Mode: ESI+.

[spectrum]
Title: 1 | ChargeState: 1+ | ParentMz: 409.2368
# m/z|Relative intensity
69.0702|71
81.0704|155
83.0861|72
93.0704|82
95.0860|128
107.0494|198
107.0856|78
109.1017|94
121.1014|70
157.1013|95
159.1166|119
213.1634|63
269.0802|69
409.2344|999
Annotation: Ranked ion formulas (unconfirmed): C26H33O4+ (75% of fragment height). Assuming C26H33O4+: peaks explained: 269.0802 C16H13O4+, 213.1634 C16H21+, 159.1166 C12H15+, 157.1013 C12H13+, 121.1014 C9H13+, 109.1017 C8H13+, 107.0856 C8H11+, 107.0494 C7H7O+, 95.0860 C7H11+, 93.0704 C7H9+, 83.0861 C6H11+, 81.0704 C6H9+, 69.0702 C5H9+. RT 4.8 min.

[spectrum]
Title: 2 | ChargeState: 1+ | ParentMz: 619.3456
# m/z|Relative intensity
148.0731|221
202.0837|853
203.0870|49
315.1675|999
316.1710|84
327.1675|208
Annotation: Likely Stercobilinogen, CCC1C(=O)NC(Cc2[nH]c(Cc3[nH]c(CC4NC(=O)C(C)C4CC)c(C)c3CCC(=O)O)c(CCC(=O)O)c2C)C1C (C33H48N4O6, [M+Na]+). RT 5.1 min.
Annotated peaks: 148.0731 = C7H11NNaO+; 202.0837 = C10H13NNaO2+
Candidates for C33H48N4O6 [M+Na]+, with the chance of each: Stercobilinogen, CCC1C(=O)NC(Cc2[nH]c(Cc3[nH]c(CC4NC(=O)C(C)C4CC)c(C)c3CCC(=O)O)c(CCC(=O)O)c2C)C1C (77%); none of these (23%)

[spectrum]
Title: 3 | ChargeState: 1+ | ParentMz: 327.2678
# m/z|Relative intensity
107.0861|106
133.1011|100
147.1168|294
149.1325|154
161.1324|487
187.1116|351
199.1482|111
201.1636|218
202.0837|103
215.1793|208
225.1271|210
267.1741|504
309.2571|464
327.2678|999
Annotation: Ion formula C23H35O+; adduct and structure open. RT 5.2 min.
Annotated peaks: 107.0861 = C8H11+; 133.1011 = C10H13+; 147.1168 = C11H15+; 149.1325 = C11H17+; 161.1324 = C12H17+; 187.1116 = C13H15O+; 199.1482 = C15H19+; 201.1636 = C15H21+; 215.1793 = C16H23+; 309.2571 = C23H33+; 327.2678 = C23H35O+ precursor
Candidates, with the chance of each: C#CC(C)C1CCC2C3CC=C4CC(O)CCC4(C)C3CCC12C as [M+H]+ (10%); C=C1C=CCC23CCC4C(CCC5CC(O)CCC54C)C2CCC13 as [M+H]+ (9%); C=C=CC(O)C1CCC2C3CCC4CC(O)CCC4(C)C3CCC12C as [M+H-H2O]+ (3%); none of these (78%)

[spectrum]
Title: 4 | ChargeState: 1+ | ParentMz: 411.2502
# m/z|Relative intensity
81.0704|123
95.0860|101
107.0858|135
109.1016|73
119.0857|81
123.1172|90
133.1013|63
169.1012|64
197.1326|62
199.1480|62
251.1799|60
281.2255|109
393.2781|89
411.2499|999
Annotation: Ion formula probably C24H36NaO4+. RT 4.9 min.
Annotated peaks: 81.0704 = C6H9+; 95.0860 = C7H11+; 107.0858 = C8H11+; 109.1016 = C8H13+; 119.0857 = C9H11+; 123.1172 = C9H15+; 133.1013 = C10H13+; 169.1012 = C13H13+; 197.1326 = C15H17+; 199.1480 = C15H19+; 251.1799 = C19H23+; 411.2499 = C24H36NaO4+ precursor

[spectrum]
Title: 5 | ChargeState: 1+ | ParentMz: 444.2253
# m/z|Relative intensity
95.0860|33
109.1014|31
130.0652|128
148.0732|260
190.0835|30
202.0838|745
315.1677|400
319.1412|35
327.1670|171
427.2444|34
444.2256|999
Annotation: Ion formula probably C25H31N3NaO3+. Class: Indoles and derivatives. RT 4.9 min.
Annotated peaks: 95.0860 = C7H11+; 109.1014 = C8H13+; 130.0652 = C9H8N+; 148.0732 = C7H11NNaO+; 190.0835 = C9H13NNaO2+; 202.0838 = C10H13NNaO2+; 315.1677 = C16H24N2NaO3+; 319.1412 = C18H20N2NaO2+; 444.2256 = C25H31N3NaO3+ precursor

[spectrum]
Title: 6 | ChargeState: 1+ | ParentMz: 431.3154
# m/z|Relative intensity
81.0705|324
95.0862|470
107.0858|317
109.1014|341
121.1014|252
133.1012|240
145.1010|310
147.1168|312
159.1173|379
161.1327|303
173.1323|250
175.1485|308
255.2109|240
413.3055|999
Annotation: Likely CC(CCCC(CO)C(=O)O)C1CCC2C3C(O)CC4CC(O)CCC4(C)C3CC(O)C12C or a close isomer (C27H46O6, [M+H-2H2O]+). Class: Steroids and steroid derivatives. RT 4.8 min.
Annotated peaks: 81.0705 = C6H9+; 95.0862 = C7H11+; 107.0858 = C8H11+; 109.1014 = C8H13+; 121.1014 = C9H13+; 133.1012 = C10H13+; 145.1010 = C11H13+; 147.1168 = C11H15+; 159.1173 = C12H15+; 161.1327 = C12H17+; 173.1323 = C13H17+; 175.1485 = C13H19+; 255.2109 = C19H27+; 413.3055 = C27H41O3+
Candidates for C27H46O6 [M+H-2H2O]+, with the chance of each: CC(CCCC(CO)C(=O)O)C1CCC2C3C(O)CC4CC(O)CCC4(C)C3CC(O)C12C (31%); CC(CCC(O)C(C)C(=O)O)C1CCC2C3C(O)CC4CC(O)CCC4(C)C3CC(O)C12C (7%); CC(CC(O)CC(C)C1CCC2C3C(O)CC4CC(O)CCC4(C)C3CC(O)C12C)C(=O)O (4%); none of these (58%)

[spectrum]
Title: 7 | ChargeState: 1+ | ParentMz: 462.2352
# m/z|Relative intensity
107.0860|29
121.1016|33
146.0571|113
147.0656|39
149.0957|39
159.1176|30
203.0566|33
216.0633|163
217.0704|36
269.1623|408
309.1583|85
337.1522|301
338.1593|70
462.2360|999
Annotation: Low-mass fragments fit 149.0957 C10H13O+, 147.0656 C6H11O4+, 121.1016 C9H13+, 107.0860 C8H11+. RT 5.1 min.

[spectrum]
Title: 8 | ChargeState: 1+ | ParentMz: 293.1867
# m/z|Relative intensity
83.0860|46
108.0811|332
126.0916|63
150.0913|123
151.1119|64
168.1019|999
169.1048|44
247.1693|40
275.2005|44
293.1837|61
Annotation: Ion formula probably C16H25N2O3+. This scan alone may not settle the call. RT 4.8 min.
Annotated peaks: 83.0860 = C6H11+; 108.0811 = C7H10N+; 126.0916 = C7H12NO+; 150.0913 = C9H12NO+; 151.1119 = C10H15O+; 168.1019 = C9H14NO2+; 293.1837 = C16H25N2O3+ precursor

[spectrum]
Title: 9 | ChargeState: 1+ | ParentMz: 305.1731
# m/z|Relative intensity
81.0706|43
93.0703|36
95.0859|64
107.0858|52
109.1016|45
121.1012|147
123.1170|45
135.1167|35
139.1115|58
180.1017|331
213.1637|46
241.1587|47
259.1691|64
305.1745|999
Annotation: Ion formula probably C18H25O4+. RT 5.0 min.
Annotated peaks: 81.0706 = C6H9+; 93.0703 = C7H9+; 95.0859 = C7H11+; 107.0858 = C8H11+; 109.1016 = C8H13+; 121.1012 = C9H13+; 123.1170 = C9H15+; 135.1167 = C10H15+; 139.1115 = C9H15O+; 213.1637 = C16H21+; 241.1587 = C17H21O+; 259.1691 = C17H23O2+; 305.1745 = C18H25O4+ precursor

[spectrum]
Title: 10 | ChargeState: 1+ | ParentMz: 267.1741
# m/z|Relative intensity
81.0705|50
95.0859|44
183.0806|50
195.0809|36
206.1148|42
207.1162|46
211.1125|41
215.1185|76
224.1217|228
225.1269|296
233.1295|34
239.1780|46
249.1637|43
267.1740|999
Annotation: Ion formula probably C19H23O+. This spectrum alone may not be enough to confirm it. RT 5.2 min.
Annotated peaks: 81.0705 = C6H9+; 95.0859 = C7H11+; 183.0806 = C13H11O+; 195.0809 = C14H11O+; 207.1162 = C16H15+; 211.1125 = C15H15O+; 225.1269 = C16H17O+; 249.1637 = C19H21+; 267.1740 = C19H23O+ precursor

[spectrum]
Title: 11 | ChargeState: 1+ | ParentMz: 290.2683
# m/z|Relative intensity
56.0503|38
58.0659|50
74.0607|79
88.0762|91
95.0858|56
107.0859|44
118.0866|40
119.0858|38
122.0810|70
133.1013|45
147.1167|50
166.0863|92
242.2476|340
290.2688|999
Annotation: Ion formula probably C16H36NO3+. RT 5.1 min.
Annotated peaks: 56.0503 = C3H6N+; 58.0659 = C3H8N+; 74.0607 = C3H8NO+; 88.0762 = C4H10NO+; 95.0858 = C7H11+; 107.0859 = C8H11+; 118.0866 = C5H12NO2+; 119.0858 = C9H11+; 122.0810 = C4H12NO3+; 133.1013 = C10H13+; 147.1167 = C11H15+; 242.2476 = C15H32NO+; 290.2688 = C16H36NO3+ precursor
Candidates for C16H32O3 [M+NH4]+, with the chance of each: 16-hydroxypalmitic acid, O=C(O)CCCCCCCCCCCCCCCO (10%); none of these (90%)

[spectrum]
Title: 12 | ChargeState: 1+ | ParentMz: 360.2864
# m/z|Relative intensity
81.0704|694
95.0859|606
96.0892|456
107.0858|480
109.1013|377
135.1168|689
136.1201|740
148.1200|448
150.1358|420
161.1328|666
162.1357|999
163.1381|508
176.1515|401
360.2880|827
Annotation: Low-mass fragments fit 135.1168 C10H15+, 109.1013 C8H13+, 107.0858 C8H11+, 95.0859 C7H11+, 81.0704 C6H9+. RT 5.1 min.

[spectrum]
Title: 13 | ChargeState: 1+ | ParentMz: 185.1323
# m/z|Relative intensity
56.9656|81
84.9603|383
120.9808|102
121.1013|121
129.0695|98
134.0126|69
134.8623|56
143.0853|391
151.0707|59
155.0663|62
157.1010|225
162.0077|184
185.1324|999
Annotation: Ion formula probably C14H17+. RT 5.1 min.

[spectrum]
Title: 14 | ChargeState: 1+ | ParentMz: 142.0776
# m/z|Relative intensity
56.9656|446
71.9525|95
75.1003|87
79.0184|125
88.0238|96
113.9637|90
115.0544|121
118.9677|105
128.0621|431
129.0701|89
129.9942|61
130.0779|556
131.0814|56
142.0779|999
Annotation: Low-mass fragments fit 129.0701 C10H9+, 115.0544 C9H7+. RT 5.2 min.

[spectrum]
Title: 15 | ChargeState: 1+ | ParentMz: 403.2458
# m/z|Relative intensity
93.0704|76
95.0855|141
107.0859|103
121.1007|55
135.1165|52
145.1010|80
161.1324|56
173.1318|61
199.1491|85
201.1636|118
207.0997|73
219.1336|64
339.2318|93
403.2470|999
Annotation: Ion formula probably C22H36NaO5+. Another ion of the same compound would help confirm this. RT 5.0 min.
Annotated peaks: 93.0704 = C7H9+; 95.0855 = C7H11+; 107.0859 = C8H11+; 121.1007 = C9H13+; 135.1165 = C10H15+; 145.1010 = C11H13+; 161.1324 = C12H17+; 173.1318 = C13H17+; 199.1491 = C15H19+; 201.1636 = C15H21+; 207.0997 = C10H16NaO3+; 403.2470 = C22H36NaO5+ precursor

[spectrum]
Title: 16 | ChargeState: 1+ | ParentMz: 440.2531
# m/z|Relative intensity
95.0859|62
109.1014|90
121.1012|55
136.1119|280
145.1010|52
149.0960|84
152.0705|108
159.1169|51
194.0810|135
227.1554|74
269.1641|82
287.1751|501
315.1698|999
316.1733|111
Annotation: Ion formula probably C25H34N3O4+. Another ion of the same compound would help confirm this. RT 5.1 min.
Annotated peaks: 95.0859 = C7H11+; 109.1014 = C8H13+; 121.1012 = C9H13+; 136.1119 = C9H14N+; 145.1010 = C11H13+; 149.0960 = C10H13O+; 152.0705 = C8H10NO2+; 159.1169 = C12H15+; 194.0810 = C10H12NO3+; 227.1554 = C15H19N2+; 269.1641 = C17H21N2O+; 287.1751 = C17H23N2O2+; 315.1698 = C18H23N2O3+

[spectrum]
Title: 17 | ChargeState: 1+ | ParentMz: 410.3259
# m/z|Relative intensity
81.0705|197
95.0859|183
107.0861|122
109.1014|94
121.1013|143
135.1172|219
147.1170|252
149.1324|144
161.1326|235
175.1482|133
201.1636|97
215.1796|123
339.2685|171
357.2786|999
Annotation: Likely Deoxycholic acid, CC(CCC(=O)O)C1CCC2C3CCC4CC(O)CCC4(C)C3CC(O)C12C or a close isomer (C24H40O4, [M+NH4]+). Class: Steroids and steroid derivatives. RT 5.1 min.
Annotated peaks: 81.0705 = C6H9+; 95.0859 = C7H11+; 107.0861 = C8H11+; 109.1014 = C8H13+; 121.1013 = C9H13+; 135.1172 = C10H15+; 147.1170 = C11H15+; 149.1324 = C11H17+; 161.1326 = C12H17+; 175.1482 = C13H19+; 201.1636 = C15H21+; 215.1796 = C16H23+; 339.2685 = C24H35O+; 357.2786 = C24H37O2+
Candidates for C24H40O4 [M+NH4]+, with the chance of each: Deoxycholic acid, CC(CCC(=O)O)C1CCC2C3CCC4CC(O)CCC4(C)C3CC(O)C12C (25%); Hyodeoxycholic acid, CC(CCC(=O)O)C1CCC2C3CC(O)C4CC(O)CCC4(C)C3CCC12C (8%); ChenoDeoxyCholic acid, CC(CCC(=O)O)C1CCC2C3C(O)CC4CC(O)CCC4(C)C3CCC12C (8%); CC(CCC(=O)O)C1CCC2C3CCC4CC(O)CCC4(C)C3C(O)CC12C (4%); 11beta,12beta-Dihydroxy-5beta-cholan-24-oic Acid, CC(CCC(=O)O)C1CCC2C3CCC4CCCCC4(C)C3C(O)C(O)C12C (4%); none of these (51%)

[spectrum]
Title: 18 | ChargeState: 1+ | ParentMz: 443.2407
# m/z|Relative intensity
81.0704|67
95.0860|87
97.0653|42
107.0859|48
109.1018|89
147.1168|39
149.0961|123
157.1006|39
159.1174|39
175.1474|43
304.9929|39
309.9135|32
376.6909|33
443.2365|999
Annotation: Low-mass fragments fit 159.1174 C12H15+, 149.0961 C10H13O+, 147.1168 C11H15+, 109.1018 C8H13+, 107.0859 C8H11+, 97.0653 C6H9O+, 95.0860 C7H11+, 81.0704 C6H9+. RT 5.0 min.

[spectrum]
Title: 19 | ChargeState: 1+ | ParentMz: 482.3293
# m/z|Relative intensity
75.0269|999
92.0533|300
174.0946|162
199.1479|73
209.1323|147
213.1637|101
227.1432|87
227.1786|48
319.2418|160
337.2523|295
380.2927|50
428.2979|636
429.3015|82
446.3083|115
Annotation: [M+H]+ of C27H47NO4S; a weak lead is CSCCNC(=O)CCC(C)C1CCC2C3C(O)CC4CC(O)CCC4(C)C3CC(O)C12C or something close to it. Class: Steroids and steroid derivatives. RT 5.1 min.
Annotated peaks: 75.0269 = C3H7S+; 92.0533 = C3H10NS+; 174.0946 = C8H16NOS+; 199.1479 = C15H19+; 209.1323 = C16H17+; 213.1637 = C16H21+; 227.1432 = C16H19O+; 227.1786 = C17H23+; 319.2418 = C24H31+; 337.2523 = C24H33O+; 428.2979 = C27H42NOS+; 446.3083 = C27H44NO2S+
Candidates for C27H47NO4S [M+H]+, with the chance of each: CSCCNC(=O)CCC(C)C1CCC2C3C(O)CC4CC(O)CCC4(C)C3CC(O)C12C (27%); CSCCNC(=O)CCC(C)C1CCC2C3C(O)C(O)C4CC(O)CCC4(C)C3CCC12C (14%); CSCCNC(=O)CCC(C)C1C(O)CC2C3C(O)CC4CC(O)CCC4(C)C3CCC21C (in silico) (3%); none of these (56%)

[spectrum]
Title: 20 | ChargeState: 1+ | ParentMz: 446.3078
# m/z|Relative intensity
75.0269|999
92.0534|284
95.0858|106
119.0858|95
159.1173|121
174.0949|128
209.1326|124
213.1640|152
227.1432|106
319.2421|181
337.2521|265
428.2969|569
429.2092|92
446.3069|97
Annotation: [M+H-2H2O]+ of C27H47NO4S; best candidate, uncertain: CSCCNC(=O)CCC(C)C1CCC2C3C(O)CC4CC(O)CCC4(C)C3CC(O)C12C. RT 5.2 min.
Annotated peaks: 75.0269 = C3H7S+; 92.0534 = C3H10NS+; 95.0858 = C7H11+; 119.0858 = C9H11+; 159.1173 = C12H15+; 174.0949 = C8H16NOS+; 209.1326 = C16H17+; 213.1640 = C16H21+; 227.1432 = C16H19O+; 319.2421 = C24H31+; 337.2521 = C24H33O+; 446.3069 = C27H44NO2S+ precursor
Candidates for C27H47NO4S [M+H-2H2O]+, with the chance of each: CSCCNC(=O)CCC(C)C1CCC2C3C(O)CC4CC(O)CCC4(C)C3CC(O)C12C (66%); none of these (34%)

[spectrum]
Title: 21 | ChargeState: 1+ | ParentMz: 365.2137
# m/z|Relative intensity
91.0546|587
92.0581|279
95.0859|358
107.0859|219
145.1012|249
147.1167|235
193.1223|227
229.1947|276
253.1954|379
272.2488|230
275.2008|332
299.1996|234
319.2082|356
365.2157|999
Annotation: Precursor loses CH2O2 to 319.2082. Low-mass fragments fit 147.1167 C11H15+, 145.1012 C11H13+, 107.0859 C8H11+, 95.0859 C7H11+, 91.0546 C7H7+. RT 5.0 min.

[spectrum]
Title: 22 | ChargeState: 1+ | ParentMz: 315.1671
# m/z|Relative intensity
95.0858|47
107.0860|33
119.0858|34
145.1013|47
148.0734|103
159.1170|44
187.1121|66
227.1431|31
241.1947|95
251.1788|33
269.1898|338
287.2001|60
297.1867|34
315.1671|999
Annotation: Low-mass fragments fit 159.1170 C12H15+, 145.1013 C11H13+, 119.0858 C9H11+, 107.0860 C8H11+, 95.0858 C7H11+. RT 5.2 min.

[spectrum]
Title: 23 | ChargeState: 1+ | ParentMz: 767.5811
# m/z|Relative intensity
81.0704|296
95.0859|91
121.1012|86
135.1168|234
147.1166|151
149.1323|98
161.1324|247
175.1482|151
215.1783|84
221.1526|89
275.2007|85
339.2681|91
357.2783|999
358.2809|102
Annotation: [M+H]+ of C48H78O7; a weak lead is CC(CCC(=O)OC1CCC2(C)C(CCC3C2CC(O)C2(C)C(C(C)CCC(=O)O)CCC32)C1)C1CCC2C3CCC4CC(O)CCC4(C)C3CC(O)C12C or something close to it. Class: Steroids and steroid derivatives. RT 5.1 min.
Annotated peaks: 81.0704 = C6H9+; 95.0859 = C7H11+; 121.1012 = C9H13+; 135.1168 = C10H15+; 147.1166 = C11H15+; 149.1323 = C11H17+; 161.1324 = C12H17+; 175.1482 = C13H19+; 275.2007 = C18H27O2+; 339.2681 = C24H35O+; 357.2783 = C24H37O2+

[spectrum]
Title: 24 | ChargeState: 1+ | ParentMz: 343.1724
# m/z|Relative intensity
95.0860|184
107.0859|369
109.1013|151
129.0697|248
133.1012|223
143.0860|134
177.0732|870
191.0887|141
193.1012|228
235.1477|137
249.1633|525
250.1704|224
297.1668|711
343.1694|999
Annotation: Precursor loses CH2O2 to 297.1668. Ranked ion formulas (unconfirmed): C21H27O2S+ (95% of fragment height). Assuming C21H27O2S+: fragments: 297.1668 C20H25S+, 249.1633 C19H21+, 235.1477 C18H19+, 193.1012 C15H13+, 191.0887 C12H15S+, 177.0732 C11H13S+, 143.0860 C11H11+, 133.1012 C10H13+, 129.0697 C10H9+, 109.1013 C8H13+, 107.0859 C8H11+, 95.0860 C7H11+. RT 4.9 min.

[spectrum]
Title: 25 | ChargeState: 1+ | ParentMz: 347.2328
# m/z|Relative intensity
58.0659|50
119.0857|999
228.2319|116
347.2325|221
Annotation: C20H31N2O3+; most likely C20H30N2O3 as [M+H]+. No structure assigned. This scan alone may not settle the call. RT 5.0 min.
Annotated peaks: 58.0659 = C3H8N+; 119.0857 = C9H11+; 347.2325 = C20H31N2O3+ precursor

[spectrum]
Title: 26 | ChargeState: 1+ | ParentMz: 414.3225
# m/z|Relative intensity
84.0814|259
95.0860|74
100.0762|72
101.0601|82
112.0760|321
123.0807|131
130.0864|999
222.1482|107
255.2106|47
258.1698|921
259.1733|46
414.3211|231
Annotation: Ion formula probably C23H44NO5+. This scan alone may not settle the call. RT 4.9 min.
Annotated peaks: 84.0814 = C5H10N+; 95.0860 = C7H11+; 100.0762 = C5H10NO+; 101.0601 = C5H9O2+; 112.0760 = C6H10NO+; 123.0807 = C8H11O+; 130.0864 = C6H12NO2+; 222.1482 = C13H20NO2+; 258.1698 = C13H24NO4+; 414.3211 = C23H44NO5+ precursor

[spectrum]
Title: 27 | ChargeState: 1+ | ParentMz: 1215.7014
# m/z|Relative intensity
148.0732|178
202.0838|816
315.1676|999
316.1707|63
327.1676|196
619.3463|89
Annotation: Ion formula probably C66H96N8NaO12+. Class: Tetrapyrroles and derivatives. RT 5.2 min.
Annotated peaks: 148.0732 = C7H11NNaO+
Candidates for C33H48N4O6 [2M+Na]+, with the chance of each: Stercobilinogen, CCC1C(=O)NC(Cc2[nH]c(Cc3[nH]c(CC4NC(=O)C(C)C4CC)c(C)c3CCC(=O)O)c(CCC(=O)O)c2C)C1C (30%); none of these (70%)

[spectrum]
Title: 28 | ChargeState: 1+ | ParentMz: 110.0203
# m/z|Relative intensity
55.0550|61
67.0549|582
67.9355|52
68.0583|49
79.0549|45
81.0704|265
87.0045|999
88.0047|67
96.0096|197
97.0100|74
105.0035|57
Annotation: Likely magnesium adduct ion: MgC2H4N3O+. This scan alone may not settle the call. RT 4.9 min.

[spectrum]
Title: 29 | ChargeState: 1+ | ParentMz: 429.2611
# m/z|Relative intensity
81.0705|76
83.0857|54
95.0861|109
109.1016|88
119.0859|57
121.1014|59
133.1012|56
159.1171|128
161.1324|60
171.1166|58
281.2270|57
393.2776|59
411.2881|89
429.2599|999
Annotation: C24H38NaO5+; most likely C24H38O5 as [M+Na]+. No structure assigned. RT 4.9 min.
Annotated peaks: 81.0705 = C6H9+; 83.0857 = C6H11+; 95.0861 = C7H11+; 109.1016 = C8H13+; 119.0859 = C9H11+; 121.1014 = C9H13+; 133.1012 = C10H13+; 159.1171 = C12H15+; 161.1324 = C12H17+; 171.1166 = C13H15+; 281.2270 = C21H29+; 429.2599 = C24H38NaO5+ precursor
Candidates for C24H38O5 [M+Na]+, with the chance of each: 3-alpha-7-beta-12-keto, CC(CCC(=O)O)C1CCC2C3C(O)CC4CC(O)CCC4(C)C3CC(=O)C12C (14%); none of these (86%)

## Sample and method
Species: Rattus norvegicus
Instrument: Q Exactive
Strain: Sprague Dawley
Treatment: control diet
Method: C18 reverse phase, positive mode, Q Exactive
Extract: methanol-water methanol-water (1:1)
Time: time point 2
Material: feces
Latitude and longitude as deposited: 42.06 N, 87.67 W
Dataset: ONR Primary - Stool and Plasma
